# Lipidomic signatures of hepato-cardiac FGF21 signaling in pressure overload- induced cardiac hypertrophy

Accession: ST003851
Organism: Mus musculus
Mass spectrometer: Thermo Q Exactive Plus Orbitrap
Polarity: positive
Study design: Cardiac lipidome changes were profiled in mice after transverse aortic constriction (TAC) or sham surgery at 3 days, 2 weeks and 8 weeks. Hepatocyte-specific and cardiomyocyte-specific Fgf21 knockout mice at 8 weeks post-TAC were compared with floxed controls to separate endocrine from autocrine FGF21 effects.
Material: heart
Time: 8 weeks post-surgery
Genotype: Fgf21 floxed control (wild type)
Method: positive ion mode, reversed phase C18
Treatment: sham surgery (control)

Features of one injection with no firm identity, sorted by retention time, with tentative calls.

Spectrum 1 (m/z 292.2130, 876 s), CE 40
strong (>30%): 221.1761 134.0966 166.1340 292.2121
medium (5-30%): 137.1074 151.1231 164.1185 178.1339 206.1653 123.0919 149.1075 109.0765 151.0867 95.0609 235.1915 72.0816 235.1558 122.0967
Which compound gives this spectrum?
By mass alone: 166.1340 C9H16N3+, 164.1185 C9H14N3+, 151.1231 C9H15N2+, 149.1075 C9H13N2+, 137.1074 C8H13N2+, 123.0919 C7H11N2+, 109.0765 C6H9N2+, 95.0609 C5H7N2+, 72.0816 C4H10N+. Tentative formulas, best first: C15H26N5O+ (score 0.26, explains 96%). The spectrum may be mixed.

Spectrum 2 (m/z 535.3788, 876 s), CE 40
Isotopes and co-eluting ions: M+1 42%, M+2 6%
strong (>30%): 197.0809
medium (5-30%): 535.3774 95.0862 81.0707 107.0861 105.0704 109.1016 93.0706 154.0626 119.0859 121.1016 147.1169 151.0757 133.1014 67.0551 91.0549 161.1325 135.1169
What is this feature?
Best ion formula, uncertain: C35H51O4+. Estimated probability 0.59.
Assigned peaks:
  67.0551: C5H7+
  81.0707: C6H9+
  91.0549: C7H7+
  93.0706: C7H9+
  95.0862: C7H11+
  105.0704: C8H9+
  107.0861: C8H11+
  109.1016: C8H13+
  119.0859: C9H11+
  121.1016: C9H13+
  133.1014: C10H13+
  135.1169: C10H15+
  147.1169: C11H15+
  151.0757: C9H11O2+
  161.1325: C12H17+
  197.0809: C10H13O4+
  535.3774: C35H51O4+ precursor

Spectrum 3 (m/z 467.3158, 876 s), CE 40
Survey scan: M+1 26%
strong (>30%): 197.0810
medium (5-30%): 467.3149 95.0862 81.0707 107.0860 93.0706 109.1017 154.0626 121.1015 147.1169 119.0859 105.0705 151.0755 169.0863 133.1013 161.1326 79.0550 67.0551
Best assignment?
Best ion formula, uncertain: C30H43O4+. Estimated probability 0.74.
Assigned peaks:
  67.0551: C5H7+
  79.0550: C6H7+
  81.0707: C6H9+
  93.0706: C7H9+
  95.0862: C7H11+
  105.0705: C8H9+
  107.0860: C8H11+
  109.1017: C8H13+
  119.0859: C9H11+
  121.1015: C9H13+
  133.1013: C10H13+
  147.1169: C11H15+
  151.0755: C9H11O2+
  154.0626: C8H10O3+•
  161.1326: C12H17+
  169.0863: C9H13O3+
  197.0810: C10H13O4+
  467.3149: C30H43O4+ precursor

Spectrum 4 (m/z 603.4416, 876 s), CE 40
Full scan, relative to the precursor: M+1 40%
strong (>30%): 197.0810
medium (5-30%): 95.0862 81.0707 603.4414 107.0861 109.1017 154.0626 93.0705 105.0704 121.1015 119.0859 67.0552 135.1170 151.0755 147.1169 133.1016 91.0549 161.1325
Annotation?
Best ion formula, uncertain: C40H59O4+. Estimated probability 0.59.
Assigned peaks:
  67.0552: C5H7+
  81.0707: C6H9+
  91.0549: C7H7+
  93.0705: C7H9+
  95.0862: C7H11+
  105.0704: C8H9+
  107.0861: C8H11+
  109.1017: C8H13+
  119.0859: C9H11+
  121.1015: C9H13+
  133.1016: C10H13+
  135.1170: C10H15+
  147.1169: C11H15+
  151.0755: C9H11O2+
  154.0626: C8H10O3+•
  161.1325: C12H17+
  197.0810: C10H13O4+
  603.4414: C40H59O4+ precursor

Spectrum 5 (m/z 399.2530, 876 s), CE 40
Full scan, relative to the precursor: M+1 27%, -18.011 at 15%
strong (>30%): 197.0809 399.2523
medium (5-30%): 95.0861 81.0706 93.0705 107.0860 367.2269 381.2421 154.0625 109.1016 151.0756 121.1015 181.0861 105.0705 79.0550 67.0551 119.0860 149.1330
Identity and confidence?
Best ion formula, uncertain: C25H35O4+. Estimated probability 0.74.
Assigned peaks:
  67.0551: C5H7+
  79.0550: C6H7+
  81.0706: C6H9+
  93.0705: C7H9+
  95.0861: C7H11+
  105.0705: C8H9+
  107.0860: C8H11+
  109.1016: C8H13+
  119.0860: C9H11+
  121.1015: C9H13+
  149.1330: C11H17+
  151.0756: C9H11O2+
  154.0625: C8H10O3+•
  181.0861: C10H13O3+
  197.0809: C10H13O4+
  367.2269: C24H31O3+ (CH4O lost)
  399.2523: C25H35O4+ precursor
Possible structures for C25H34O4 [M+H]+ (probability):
  COC1=C(OC)C(=O)C(CCCCCCCCCCc2ccccc2)=C(C)C1=O (14%)
  none of these (86%)

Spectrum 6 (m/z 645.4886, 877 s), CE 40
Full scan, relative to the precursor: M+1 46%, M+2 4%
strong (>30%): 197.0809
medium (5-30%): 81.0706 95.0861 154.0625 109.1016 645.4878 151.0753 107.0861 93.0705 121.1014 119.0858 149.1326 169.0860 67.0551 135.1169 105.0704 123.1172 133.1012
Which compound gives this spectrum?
Tentative formulas, best first: C43H65O4+ (score 0.70, explains 100%); C36H70O7P+ (score 0.23, explains 100%). Top candidate: [M+H]+ of C43H64O4. If C43H65O4+: assigned ions: 197.0809 C10H13O4+, 169.0860 C9H13O3+, 151.0753 C9H11O2+, 149.1326 C11H17+, 135.1169 C10H15+, 133.1012 C10H13+, 123.1172 C9H15+, 121.1014 C9H13+, 119.0858 C9H11+, 109.1016 C8H13+, 107.0861 C8H11+, 105.0704 C8H9+, 95.0861 C7H11+, 93.0705 C7H9+, 81.0706 C6H9+, 67.0551 C5H7+.

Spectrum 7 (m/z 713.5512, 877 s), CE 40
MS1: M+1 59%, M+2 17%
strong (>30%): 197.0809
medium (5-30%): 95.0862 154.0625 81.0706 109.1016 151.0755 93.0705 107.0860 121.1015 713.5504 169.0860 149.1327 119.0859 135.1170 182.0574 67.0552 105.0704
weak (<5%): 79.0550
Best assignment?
Best ion formula, uncertain: C48H73O4+. Estimated probability 0.55.
Assigned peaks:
  67.0552: C5H7+
  79.0550: C6H7+
  81.0706: C6H9+
  93.0705: C7H9+
  95.0862: C7H11+
  105.0704: C8H9+
  107.0860: C8H11+
  109.1016: C8H13+
  119.0859: C9H11+
  121.1015: C9H13+
  135.1170: C10H15+
  149.1327: C11H17+
  151.0755: C9H11O2+
  154.0625: C8H10O3+•
  169.0860: C9H13O3+
  197.0809: C10H13O4+
  713.5504: C48H73O4+ precursor

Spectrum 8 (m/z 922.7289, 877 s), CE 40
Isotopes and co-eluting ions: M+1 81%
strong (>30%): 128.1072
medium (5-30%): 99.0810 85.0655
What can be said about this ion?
By mass alone: 99.0810 C6H11O+, 85.0655 C5H9O+.

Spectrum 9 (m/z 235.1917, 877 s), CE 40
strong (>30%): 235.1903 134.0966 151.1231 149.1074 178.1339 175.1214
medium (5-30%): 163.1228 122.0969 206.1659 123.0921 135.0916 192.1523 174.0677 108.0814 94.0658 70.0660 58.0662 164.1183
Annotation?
By mass alone: 164.1183 C9H14N3+, 151.1231 C9H15N2+, 149.1074 C9H13N2+, 123.0921 C7H11N2+, 108.0814 C7H10N+, 94.0658 C6H8N+, 70.0660 C4H8N+, 58.0662 C3H8N+. Tentative formulas, best first: C13H23N4+ (score 0.41, explains 80%). The spectrum may be mixed.

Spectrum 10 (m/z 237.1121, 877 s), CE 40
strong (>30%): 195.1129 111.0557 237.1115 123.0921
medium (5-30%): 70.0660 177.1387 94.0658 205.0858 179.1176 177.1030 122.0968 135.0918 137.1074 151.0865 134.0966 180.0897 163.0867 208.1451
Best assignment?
By mass alone: 94.0658 C6H8N+, 70.0660 C4H8N+. The spectrum may be mixed.

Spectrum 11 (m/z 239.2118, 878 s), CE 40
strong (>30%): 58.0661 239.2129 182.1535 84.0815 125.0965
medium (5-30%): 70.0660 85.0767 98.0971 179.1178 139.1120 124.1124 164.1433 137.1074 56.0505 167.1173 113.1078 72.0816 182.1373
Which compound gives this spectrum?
By mass alone: 137.1074 C8H13N2+, 124.1124 C8H14N+, 113.1078 C6H13N2+, 98.0971 C6H12N+, 85.0767 C4H9N2+, 84.0815 C5H10N+, 72.0816 C4H10N+, 70.0660 C4H8N+, 58.0661 C3H8N+, 56.0505 C3H6N+. The spectrum may be mixed.

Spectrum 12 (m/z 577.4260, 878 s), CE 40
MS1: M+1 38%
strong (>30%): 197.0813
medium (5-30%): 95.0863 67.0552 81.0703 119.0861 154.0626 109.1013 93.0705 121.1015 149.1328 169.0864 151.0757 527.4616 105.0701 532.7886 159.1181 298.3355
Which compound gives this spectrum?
Best ion formula, uncertain: C38H57O4+. Estimated probability 0.89.
Assigned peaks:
  67.0552: C5H7+
  81.0703: C6H9+
  93.0705: C7H9+
  95.0863: C7H11+
  105.0701: C8H9+
  109.1013: C8H13+
  119.0861: C9H11+
  121.1015: C9H13+
  149.1328: C11H17+
  151.0757: C9H11O2+
  154.0626: C8H10O3+•
  159.1181: C12H15+
  169.0864: C9H13O3+
  197.0813: C10H13O4+

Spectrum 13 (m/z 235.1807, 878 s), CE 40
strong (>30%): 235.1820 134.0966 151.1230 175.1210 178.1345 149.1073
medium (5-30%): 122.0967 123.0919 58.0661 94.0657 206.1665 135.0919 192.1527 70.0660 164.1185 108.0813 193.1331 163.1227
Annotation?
By mass alone: 164.1185 C9H14N3+, 151.1230 C9H15N2+, 149.1073 C9H13N2+, 123.0919 C7H11N2+, 108.0813 C7H10N+, 94.0657 C6H8N+, 70.0660 C4H8N+, 58.0661 C3H8N+. The spectrum may be mixed.

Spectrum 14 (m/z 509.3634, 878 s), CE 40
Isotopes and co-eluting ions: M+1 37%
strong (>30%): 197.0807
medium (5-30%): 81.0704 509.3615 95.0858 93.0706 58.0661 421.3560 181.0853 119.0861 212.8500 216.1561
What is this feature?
By mass alone: 119.0861 C9H11+, 95.0858 C7H11+, 93.0706 C7H9+, 81.0704 C6H9+, 58.0661 C3H8N+.

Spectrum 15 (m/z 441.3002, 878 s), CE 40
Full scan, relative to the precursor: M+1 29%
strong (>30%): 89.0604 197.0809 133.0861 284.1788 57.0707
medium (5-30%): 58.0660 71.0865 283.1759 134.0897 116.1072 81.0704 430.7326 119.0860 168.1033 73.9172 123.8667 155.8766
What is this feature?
Best ion formula, uncertain: C28H41O4+. A better scan would help confirm this. Estimated probability 0.87.
Assigned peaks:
  57.0707: C4H9+
  71.0865: C5H11+
  81.0704: C6H9+
  119.0860: C9H11+
  197.0809: C10H13O4+
  284.1788: C19H24O2+•
